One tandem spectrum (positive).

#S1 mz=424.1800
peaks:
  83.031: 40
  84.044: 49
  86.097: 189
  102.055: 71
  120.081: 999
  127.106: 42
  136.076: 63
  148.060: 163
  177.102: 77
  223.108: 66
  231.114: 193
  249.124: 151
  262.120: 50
By mass alone: 136.076 C8H10NO+, 120.081 C8H10N+, 102.055 C4H8NO2+, 86.097 C5H12N+. No confident formula. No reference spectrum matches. Retention 0.8 min.

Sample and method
Organism or sample type: Homo sapiens
Instrument: Q Exactive
Preparation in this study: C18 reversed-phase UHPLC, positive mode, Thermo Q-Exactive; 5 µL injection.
Time: waking
Method: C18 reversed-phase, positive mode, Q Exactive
Project: SEED - - part 1 Jan 2018
Tags: SEED, Human
